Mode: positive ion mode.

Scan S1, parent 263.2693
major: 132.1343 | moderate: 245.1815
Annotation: Ion formula probably C14H35N2O2+. This scan alone may not settle the call. Some main peaks are unassigned, so the spectrum may be mixed. RT 878 s.

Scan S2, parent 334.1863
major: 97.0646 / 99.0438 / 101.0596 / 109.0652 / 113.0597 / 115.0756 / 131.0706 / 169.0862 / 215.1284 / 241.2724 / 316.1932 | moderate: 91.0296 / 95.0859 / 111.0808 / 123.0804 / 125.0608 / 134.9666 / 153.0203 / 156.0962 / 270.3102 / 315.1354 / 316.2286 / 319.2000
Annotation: Ion formula probably C15H28NO7+. This spectrum alone may not be enough to confirm it. Confidence 0.81. RT 880 s.
Peak assignments: m/z 95.0859 C7H11+ | m/z 97.0646 C6H9O+ | m/z 99.0438 C5H7O2+ | m/z 101.0596 C5H9O2+ | m/z 109.0652 C7H9O+ | m/z 111.0808 C7H11O+ | m/z 113.0597 C6H9O2+ | m/z 115.0756 C6H11O2+ | m/z 123.0804 C8H11O+ | m/z 131.0706 C6H11O3+ | m/z 169.0862 C9H13O3+ | m/z 215.1284 C11H19O4+

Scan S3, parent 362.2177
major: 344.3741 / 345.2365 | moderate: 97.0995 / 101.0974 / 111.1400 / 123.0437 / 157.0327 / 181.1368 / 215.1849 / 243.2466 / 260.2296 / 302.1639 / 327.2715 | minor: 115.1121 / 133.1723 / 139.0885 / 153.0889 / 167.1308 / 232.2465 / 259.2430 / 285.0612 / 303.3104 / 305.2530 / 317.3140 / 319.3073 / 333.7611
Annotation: Composition C17H32NO7+; not identified further. This scan alone may not settle the call. RT 886 s.

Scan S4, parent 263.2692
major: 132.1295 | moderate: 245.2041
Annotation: Ion formula probably C14H35N2O2+. This scan alone may not settle the call. Some main peaks are unassigned, so the spectrum may be mixed. RT 888 s.

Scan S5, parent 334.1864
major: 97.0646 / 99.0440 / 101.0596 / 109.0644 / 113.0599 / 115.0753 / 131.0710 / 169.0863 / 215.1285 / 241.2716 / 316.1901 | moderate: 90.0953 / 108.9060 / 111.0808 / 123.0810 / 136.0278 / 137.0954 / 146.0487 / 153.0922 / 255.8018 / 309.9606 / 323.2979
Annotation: Ion formula probably C15H28NO7+. This spectrum alone may not be enough to confirm it. Confidence 0.81. RT 890 s.
Peak assignments: m/z 97.0646 C6H9O+ | m/z 99.0440 C5H7O2+ | m/z 101.0596 C5H9O2+ | m/z 109.0644 C7H9O+ | m/z 111.0808 C7H11O+ | m/z 113.0599 C6H9O2+ | m/z 115.0753 C6H11O2+ | m/z 123.0810 C8H11O+ | m/z 131.0710 C6H11O3+ | m/z 137.0954 C9H13O+ | m/z 169.0863 C9H13O3+ | m/z 215.1285 C11H19O4+

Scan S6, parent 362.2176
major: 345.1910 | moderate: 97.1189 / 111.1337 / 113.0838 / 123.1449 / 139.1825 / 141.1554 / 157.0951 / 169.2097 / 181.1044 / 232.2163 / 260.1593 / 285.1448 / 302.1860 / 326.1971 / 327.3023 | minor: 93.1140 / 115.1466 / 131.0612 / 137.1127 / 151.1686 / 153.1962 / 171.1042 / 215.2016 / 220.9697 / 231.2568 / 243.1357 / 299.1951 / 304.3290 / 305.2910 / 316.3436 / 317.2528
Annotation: Likely formula C17H28O7 ([M+NH4]+, ion C17H32NO7+). This scan alone may not settle the call. Confidence 0.75. RT 896 s.
Peak assignments: m/z 326.1971 C17H28NO5+ (2 H2O lost) | m/z 345.1910 C17H29O7+ (NH3 lost)

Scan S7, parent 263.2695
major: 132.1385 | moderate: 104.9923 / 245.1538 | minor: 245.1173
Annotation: Ion formula probably C14H35N2O2+. Confidence 0.74. RT 896 s.
Peak assignments: m/z 132.1385 C7H18NO+

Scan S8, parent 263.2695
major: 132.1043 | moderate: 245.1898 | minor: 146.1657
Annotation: Ion formula probably C14H35N2O2+. This scan alone may not settle the call. Some main peaks are unassigned, so the spectrum may be mixed. RT 897 s.

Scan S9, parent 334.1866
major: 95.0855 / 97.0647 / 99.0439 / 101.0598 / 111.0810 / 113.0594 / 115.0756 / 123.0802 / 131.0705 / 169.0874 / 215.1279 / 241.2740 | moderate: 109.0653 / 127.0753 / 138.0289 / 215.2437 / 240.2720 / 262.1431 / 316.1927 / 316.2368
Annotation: Ion formula probably C15H28NO7+. This spectrum alone may not be enough to confirm it. Confidence 0.79. RT 900 s.
Peak assignments: m/z 95.0855 C7H11+ | m/z 97.0647 C6H9O+ | m/z 99.0439 C5H7O2+ | m/z 101.0598 C5H9O2+ | m/z 109.0653 C7H9O+ | m/z 111.0810 C7H11O+ | m/z 113.0594 C6H9O2+ | m/z 115.0756 C6H11O2+ | m/z 123.0802 C8H11O+ | m/z 127.0753 C7H11O2+ | m/z 131.0705 C6H11O3+ | m/z 215.1279 C11H19O4+ | m/z 262.1431 C15H20NO3+ (H8O4 lost)

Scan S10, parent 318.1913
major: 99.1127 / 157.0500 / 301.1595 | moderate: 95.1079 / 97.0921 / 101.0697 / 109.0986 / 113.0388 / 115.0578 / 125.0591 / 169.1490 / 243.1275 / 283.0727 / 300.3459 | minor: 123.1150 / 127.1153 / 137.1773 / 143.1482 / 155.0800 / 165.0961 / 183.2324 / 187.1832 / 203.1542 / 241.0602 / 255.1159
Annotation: Composition C15H28NO6+; not identified further. This scan alone may not settle the call. Some main peaks are unassigned, so the spectrum may be mixed. RT 902 s.

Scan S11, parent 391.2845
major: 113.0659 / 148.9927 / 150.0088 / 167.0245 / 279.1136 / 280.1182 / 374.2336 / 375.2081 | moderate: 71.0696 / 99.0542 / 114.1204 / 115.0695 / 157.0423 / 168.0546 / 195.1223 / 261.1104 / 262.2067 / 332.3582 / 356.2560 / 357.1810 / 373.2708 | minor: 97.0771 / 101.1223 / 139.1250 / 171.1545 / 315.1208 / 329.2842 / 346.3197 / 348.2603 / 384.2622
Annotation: Ion formula probably C24H39O4+. This scan alone may not settle the call. Some main peaks are unassigned, so the spectrum may be mixed. RT 902 s.

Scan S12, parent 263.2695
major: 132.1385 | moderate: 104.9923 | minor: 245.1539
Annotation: Ion formula probably C14H35N2O2+. Confidence 0.74. RT 905 s.
Peak assignments: m/z 132.1385 C7H18NO+

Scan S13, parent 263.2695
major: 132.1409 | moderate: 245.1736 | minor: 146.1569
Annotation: Ion formula probably C14H35N2O2+. This scan alone may not settle the call. Some main peaks are unassigned, so the spectrum may be mixed. RT 905 s.

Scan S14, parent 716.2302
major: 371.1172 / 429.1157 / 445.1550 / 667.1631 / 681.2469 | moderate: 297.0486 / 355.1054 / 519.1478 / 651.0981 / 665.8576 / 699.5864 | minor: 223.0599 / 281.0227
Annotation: Reads as siloxane background ion. This scan alone may not settle the call. Confidence 0.93. RT 909 s.

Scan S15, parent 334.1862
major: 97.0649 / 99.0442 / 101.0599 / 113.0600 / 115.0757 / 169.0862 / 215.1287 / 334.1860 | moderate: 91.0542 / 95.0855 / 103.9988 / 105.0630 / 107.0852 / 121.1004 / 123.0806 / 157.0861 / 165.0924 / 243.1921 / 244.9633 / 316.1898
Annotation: Ion formula probably C15H28NO7+. This spectrum alone may not be enough to confirm it. Confidence 0.58. RT 910 s.
Peak assignments: m/z 91.0542 C7H7+ | m/z 95.0855 C7H11+ | m/z 97.0649 C6H9O+ | m/z 99.0442 C5H7O2+ | m/z 101.0599 C5H9O2+ | m/z 107.0852 C8H11+ | m/z 113.0600 C6H9O2+ | m/z 115.0757 C6H11O2+ | m/z 121.1004 C9H13+ | m/z 123.0806 C8H11O+ | m/z 157.0861 C8H13O3+ | m/z 169.0862 C9H13O3+ | m/z 215.1287 C11H19O4+ | m/z 334.1860 precursor

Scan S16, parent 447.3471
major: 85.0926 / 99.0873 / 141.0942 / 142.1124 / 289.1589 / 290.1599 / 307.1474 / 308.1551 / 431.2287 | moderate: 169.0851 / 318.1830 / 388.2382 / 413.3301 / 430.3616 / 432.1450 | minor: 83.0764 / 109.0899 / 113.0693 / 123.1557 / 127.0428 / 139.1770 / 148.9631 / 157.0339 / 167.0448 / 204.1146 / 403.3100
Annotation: Ion formula probably C28H47O4+. Some main peaks are unassigned, so the spectrum may be mixed. RT 914 s.

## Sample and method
Instrument: LTQ Velos ETD
Sample metadata: method: LC-MS/MS lipidomics positive mode; run type: blank
Project: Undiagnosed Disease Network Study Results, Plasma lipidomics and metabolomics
